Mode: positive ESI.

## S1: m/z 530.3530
ion 143.1058: 100 "C8H15O2+ from *CCOC(=O)CCCCC"
ion 133.0857: 11 "C6H13O3+ from *CCOCCOCCO"
ion 89.0587: 10 "C4H9O2+ from *CCOCCO"
ion 530.3481: 9 "precursor"
ion 144.1082: 6
ion 513.3238: 6 "C24H49O11+ (loss of NH3)"
ion 87.0422: 5
Call: [M+NH4]+ of C24H48O11, probably CCCCCC(=O)OCCOCCOCCOCCOCCOCCOCCOCCOCCO. Class: Fatty Acyls. tR 3.2 min.
Structure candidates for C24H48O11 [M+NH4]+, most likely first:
  CCCCCC(=O)OCCOCCOCCOCCOCCOCCOCCOCCOCCO: 0.71
  none of these: 0.29

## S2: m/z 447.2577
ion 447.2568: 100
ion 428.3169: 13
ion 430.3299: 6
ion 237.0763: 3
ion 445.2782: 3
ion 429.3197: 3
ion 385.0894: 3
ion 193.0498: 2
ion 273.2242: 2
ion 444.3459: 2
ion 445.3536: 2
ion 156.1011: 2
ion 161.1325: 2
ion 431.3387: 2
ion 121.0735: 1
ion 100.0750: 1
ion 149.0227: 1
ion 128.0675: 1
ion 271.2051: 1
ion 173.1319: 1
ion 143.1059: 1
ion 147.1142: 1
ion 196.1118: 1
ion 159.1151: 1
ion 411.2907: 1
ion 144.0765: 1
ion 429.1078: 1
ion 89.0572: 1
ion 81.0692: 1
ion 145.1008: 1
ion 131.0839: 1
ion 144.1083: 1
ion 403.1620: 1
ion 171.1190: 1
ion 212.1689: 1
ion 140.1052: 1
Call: Best ion formula, uncertain: C22H39O9+. The call may need more than this one scan. tR 3.1 min.

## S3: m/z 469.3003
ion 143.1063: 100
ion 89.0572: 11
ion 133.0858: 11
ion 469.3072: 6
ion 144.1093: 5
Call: Low-mass fragments fit 143.1063 C8H15O2+, 133.0858 C6H13O3+. tR 3.2 min.

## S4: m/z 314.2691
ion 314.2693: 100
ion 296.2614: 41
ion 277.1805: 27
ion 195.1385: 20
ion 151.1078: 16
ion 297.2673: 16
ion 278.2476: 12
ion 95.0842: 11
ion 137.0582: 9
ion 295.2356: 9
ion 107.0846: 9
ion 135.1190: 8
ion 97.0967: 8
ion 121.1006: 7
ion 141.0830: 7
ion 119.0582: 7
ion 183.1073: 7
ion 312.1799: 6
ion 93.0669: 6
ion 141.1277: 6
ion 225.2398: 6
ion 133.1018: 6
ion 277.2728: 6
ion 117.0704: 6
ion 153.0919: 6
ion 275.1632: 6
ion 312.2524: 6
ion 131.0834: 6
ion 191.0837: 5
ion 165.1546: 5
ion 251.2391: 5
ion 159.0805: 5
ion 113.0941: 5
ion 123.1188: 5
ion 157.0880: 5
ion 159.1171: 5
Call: Losses from the precursor: 2 H2O to 278.2476. Low-mass fragments fit 107.0846 C8H11+, 95.0842 C7H11+. tR 3.5 min.

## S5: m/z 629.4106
ion 171.1376: 100 "C10H19O2+"
ion 172.1412: 11
ion 133.0852: 10 "C6H13O3+"
ion 89.0588: 9 "C4H9O2+"
ion 177.1117: 5 "C8H17O4+"
Call: Tentatively CCCCCCCC(=O)OCCOCCOCCOCCOCCOCCOCCOCCOCCOCCOCCO (C30H60O13, [M+H]+). Class: Fatty Acyls. tR 3.8 min.
Structure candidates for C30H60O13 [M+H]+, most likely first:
  CCCCCCCC(=O)OCCOCCOCCOCCOCCOCCOCCOCCOCCOCCOCCO: 0.68
  CCCCC(CC)C(=O)OCCOCCOCCOCCOCCOCCOCCOCCOCCOCCOCCO: 0.07
  none of these: 0.25

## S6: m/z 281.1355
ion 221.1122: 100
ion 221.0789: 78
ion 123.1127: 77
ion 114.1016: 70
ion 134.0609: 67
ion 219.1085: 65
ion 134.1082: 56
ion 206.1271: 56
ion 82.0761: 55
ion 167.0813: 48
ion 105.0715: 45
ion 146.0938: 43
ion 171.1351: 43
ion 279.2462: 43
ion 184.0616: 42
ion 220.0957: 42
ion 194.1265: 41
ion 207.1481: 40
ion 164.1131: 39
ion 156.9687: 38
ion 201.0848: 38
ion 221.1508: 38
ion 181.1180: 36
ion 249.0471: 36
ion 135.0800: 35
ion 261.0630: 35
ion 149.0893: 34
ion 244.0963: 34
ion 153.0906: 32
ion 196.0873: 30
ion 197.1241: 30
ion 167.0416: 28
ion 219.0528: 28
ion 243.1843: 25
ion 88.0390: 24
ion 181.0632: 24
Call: Low-mass fragments fit 153.0906 C9H13O2+, 114.1016 C5H12N3+, 88.0390 C3H6NO2+. tR 3.1 min.

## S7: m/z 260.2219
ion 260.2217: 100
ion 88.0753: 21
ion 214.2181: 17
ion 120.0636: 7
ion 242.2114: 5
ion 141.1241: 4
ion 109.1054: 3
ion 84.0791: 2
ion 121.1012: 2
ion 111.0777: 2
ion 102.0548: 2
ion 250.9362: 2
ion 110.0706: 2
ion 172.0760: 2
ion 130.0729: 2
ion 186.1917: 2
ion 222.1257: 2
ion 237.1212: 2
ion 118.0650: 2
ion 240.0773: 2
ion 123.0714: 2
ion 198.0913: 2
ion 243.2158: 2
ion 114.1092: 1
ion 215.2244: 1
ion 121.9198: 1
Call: Likely formula C14H29NO3 ([M+H]+, ion C14H30NO3+). tR 3.1 min.

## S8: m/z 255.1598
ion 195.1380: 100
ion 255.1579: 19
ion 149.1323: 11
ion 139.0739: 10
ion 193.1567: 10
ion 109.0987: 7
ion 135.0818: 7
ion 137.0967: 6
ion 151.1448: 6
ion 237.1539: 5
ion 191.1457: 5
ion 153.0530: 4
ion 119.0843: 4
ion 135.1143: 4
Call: Ion formula C14H23O4+; adduct and structure open. This scan alone may not settle the call. tR 3.3 min.

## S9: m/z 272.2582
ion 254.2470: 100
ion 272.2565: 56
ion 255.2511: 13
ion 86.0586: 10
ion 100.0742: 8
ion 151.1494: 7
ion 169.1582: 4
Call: Losses from the precursor: H2O to 254.2470. Ranked ion formulas (unconfirmed): C16H34NO2+ (46% of fragment height). The first would be C16H33NO2 as [M+H]+. Under C16H34NO2+: peaks explained: 254.2470 C16H32NO+, 169.1582 C11H21O+, 100.0742 C5H10NO+, 86.0586 C4H8NO+. tR 4.1 min.

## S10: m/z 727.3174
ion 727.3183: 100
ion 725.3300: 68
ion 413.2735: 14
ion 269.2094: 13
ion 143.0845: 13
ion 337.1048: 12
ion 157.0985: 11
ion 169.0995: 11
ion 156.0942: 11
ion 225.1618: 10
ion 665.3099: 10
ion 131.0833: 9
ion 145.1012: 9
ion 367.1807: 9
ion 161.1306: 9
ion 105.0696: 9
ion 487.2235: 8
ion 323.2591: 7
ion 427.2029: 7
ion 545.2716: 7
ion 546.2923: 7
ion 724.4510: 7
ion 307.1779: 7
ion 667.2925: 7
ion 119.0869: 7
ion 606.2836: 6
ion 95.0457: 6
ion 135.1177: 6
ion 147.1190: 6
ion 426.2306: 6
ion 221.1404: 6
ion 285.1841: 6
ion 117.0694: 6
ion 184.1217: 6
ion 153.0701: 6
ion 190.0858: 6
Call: Losses from the precursor: C2H4O2 to 667.2925. Low-mass fragments fit 169.0995 C13H13+, 161.1306 C12H17+, 143.0845 C11H11+, 117.0694 C9H9+, 105.0696 C8H9+. tR 4.1 min.

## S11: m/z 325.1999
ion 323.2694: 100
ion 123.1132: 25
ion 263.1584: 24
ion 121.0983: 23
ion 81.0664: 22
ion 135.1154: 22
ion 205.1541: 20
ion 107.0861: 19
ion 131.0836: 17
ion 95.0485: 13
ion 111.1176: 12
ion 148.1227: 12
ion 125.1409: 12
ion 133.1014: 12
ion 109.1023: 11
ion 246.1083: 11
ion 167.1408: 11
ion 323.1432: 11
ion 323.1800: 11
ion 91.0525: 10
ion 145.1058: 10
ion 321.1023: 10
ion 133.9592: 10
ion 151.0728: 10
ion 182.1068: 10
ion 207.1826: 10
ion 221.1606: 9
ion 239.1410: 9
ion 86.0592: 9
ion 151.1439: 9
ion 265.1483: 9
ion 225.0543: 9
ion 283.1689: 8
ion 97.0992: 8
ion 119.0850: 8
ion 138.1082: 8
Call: Best ion formula, uncertain: C18H29O5+. The call may need more than this one scan. Some main peaks are unassigned, so the spectrum may be mixed. tR 4.0 min.

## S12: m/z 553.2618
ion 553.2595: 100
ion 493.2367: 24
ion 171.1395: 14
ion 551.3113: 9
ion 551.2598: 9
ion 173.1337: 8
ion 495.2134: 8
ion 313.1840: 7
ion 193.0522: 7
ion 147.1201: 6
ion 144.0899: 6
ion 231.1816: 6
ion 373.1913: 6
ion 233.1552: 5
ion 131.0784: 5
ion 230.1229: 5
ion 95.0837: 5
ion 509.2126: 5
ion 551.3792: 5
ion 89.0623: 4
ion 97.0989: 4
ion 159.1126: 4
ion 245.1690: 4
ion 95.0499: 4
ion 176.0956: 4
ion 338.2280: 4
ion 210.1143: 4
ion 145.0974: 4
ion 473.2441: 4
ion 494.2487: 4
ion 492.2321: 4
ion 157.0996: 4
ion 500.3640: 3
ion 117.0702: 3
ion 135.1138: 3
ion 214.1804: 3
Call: Best ion formula, uncertain: C26H42NaO11+. This scan alone may not settle the call. tR 3.8 min.

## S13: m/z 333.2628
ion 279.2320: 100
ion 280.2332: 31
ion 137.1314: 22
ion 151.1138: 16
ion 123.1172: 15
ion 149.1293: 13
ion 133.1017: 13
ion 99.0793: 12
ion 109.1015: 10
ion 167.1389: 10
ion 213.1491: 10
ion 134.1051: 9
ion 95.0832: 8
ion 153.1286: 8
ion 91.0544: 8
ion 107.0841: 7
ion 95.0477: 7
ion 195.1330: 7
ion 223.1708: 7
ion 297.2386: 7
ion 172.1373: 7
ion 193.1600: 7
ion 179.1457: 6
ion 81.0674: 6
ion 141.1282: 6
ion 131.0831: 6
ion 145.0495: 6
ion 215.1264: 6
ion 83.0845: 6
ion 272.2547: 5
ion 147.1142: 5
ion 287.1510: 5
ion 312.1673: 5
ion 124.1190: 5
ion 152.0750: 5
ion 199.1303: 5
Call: Best ion formula, uncertain: C18H37O5+. tR 3.2 min.

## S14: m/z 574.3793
ion 143.1059: 100 "C8H15O2+"
ion 89.0594: 12 "C4H9O2+"
ion 557.3502: 9 "C26H53O12+ (loss of NH3)"
ion 574.3781: 8 "precursor"
ion 133.0861: 7
ion 144.1080: 7
ion 571.2922: 4
Call: Tentatively CCCCCC(=O)OCCOCCOCCOCCOCCOCCOCCOCCOCCOCCO (C26H52O12, [M+NH4]+). Class: Fatty Acyls. tR 3.2 min.
Structure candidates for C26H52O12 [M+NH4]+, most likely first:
  CCCCCC(=O)OCCOCCOCCOCCOCCOCCOCCOCCOCCOCCO: 0.68
  CCC(C)(C)C(=O)OCCOCCOCCOCCOCCOCCOCCOCCOCCOCCO: 0.04
  none of these: 0.28

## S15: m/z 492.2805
ion 175.1469: 100 "C13H19+"
ion 133.1034: 23
ion 446.1535: 22
ion 419.1802: 21
ion 176.1475: 16
ion 171.1330: 15
ion 119.0836: 14
ion 233.1882: 14 "C16H25O+"
ion 81.0690: 12 "C6H9+"
ion 420.1810: 12
ion 421.1792: 11
ion 165.0896: 11 "C10H13O2+"
ion 353.2302: 11 "C20H33O5+"
ion 95.0855: 11 "C7H11+"
ion 355.2121: 11 "C22H29NO3+•"
ion 173.1310: 10 "C13H17+"
ion 129.0773: 10
ion 295.1898: 10 "C17H27O4+"
ion 91.0489: 9
ion 125.0972: 9
ion 490.3118: 9
ion 354.2454: 9 "C16H36NO7+"
ion 445.1573: 9
ion 159.1186: 8
ion 435.2358: 8
ion 489.3520: 8
ion 277.0119: 8
ion 293.2169: 8
ion 89.0616: 7
ion 415.2312: 7 "C21H35O8+ (loss of C2H7NO2)"
ion 413.2562: 7
ion 426.1442: 7
ion 117.0693: 7 "C9H9+"
ion 402.1659: 7
ion 127.0768: 7
ion 137.0976: 7
Call: Best ion formula, uncertain: C23H42NO10+. tR 4.1 min.

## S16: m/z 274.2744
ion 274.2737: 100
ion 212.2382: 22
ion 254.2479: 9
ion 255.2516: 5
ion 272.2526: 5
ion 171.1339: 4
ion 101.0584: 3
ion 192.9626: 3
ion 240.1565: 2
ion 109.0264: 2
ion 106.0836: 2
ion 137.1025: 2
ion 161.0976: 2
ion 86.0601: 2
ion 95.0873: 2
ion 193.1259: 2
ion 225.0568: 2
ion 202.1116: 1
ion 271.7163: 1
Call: Ion formula C16H36NO2+; adduct and structure open. This scan alone may not settle the call. tR 4.1 min.

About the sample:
Organism or sample type: Homo sapiens
Mass spectrometer: maXis
Preparation in this study: Fecal samples extracted with ethanol; C18 reversed-phase UPLC on a Bruker maXis Impact, positive-mode LC-MS/MS.
Study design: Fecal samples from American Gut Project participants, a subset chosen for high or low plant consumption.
Sample: extract: ethanol; material: feces; method: C18 RP-UPLC, Bruker maXis Impact, positive mode
Project: AGP high/low plant consumption subset
